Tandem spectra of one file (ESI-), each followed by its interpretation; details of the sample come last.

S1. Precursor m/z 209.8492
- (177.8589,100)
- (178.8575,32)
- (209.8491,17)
Reads as inorganic or metal-containing ion. tR 30.6 min. CE 21.5.

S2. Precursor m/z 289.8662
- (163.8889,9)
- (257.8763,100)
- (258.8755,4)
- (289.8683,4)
Reads as inorganic or metal-containing ion. A better scan would help confirm this. tR 30.6 min. CE 21.5.

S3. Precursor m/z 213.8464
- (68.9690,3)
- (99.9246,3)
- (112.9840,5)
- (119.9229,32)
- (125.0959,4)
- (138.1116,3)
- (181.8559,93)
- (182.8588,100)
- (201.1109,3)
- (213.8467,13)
Reads as inorganic or metal-containing ion. The spectrum may be mixed. tR 30.6 min. CE 21.5.

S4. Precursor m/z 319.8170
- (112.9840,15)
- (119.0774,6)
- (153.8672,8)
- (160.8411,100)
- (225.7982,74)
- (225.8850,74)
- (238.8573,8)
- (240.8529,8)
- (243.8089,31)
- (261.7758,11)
Reads as inorganic or metal-containing ion. tR 30.6 min. CE 21.5.

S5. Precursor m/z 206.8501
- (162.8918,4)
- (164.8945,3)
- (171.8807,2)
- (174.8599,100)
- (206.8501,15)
Reads as inorganic or metal-containing ion. tR 30.6 min. CE 21.5.

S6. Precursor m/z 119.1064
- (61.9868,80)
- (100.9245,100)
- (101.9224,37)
Reads as inorganic or metal-containing ion. A better scan would help confirm this. The spectrum may be mixed. tR 30.6 min. CE 21.5.

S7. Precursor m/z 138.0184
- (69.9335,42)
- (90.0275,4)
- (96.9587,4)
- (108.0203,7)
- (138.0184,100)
Reads as inorganic or metal-containing ion. tR 30.6 min. CE 21.5.

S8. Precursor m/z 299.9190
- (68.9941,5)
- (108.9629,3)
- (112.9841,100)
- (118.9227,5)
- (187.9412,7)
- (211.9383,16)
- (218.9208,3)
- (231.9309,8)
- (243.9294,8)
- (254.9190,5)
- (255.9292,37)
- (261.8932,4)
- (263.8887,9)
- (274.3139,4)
Reads as inorganic or metal-containing ion. tR 30.6 min. CE 21.5.

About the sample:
Source: Solanum lycopersicum
MS platform: Thermo Q Exactive Plus Orbitrap
Preparation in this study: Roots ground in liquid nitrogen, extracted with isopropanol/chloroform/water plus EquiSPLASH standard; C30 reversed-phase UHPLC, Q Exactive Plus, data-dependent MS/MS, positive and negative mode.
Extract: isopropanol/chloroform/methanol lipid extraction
Material: roots
Method: C30 reversed phase, negative mode
Treatment: hypoxia (48 h waterlogging)
Strain: Moneymaker
Data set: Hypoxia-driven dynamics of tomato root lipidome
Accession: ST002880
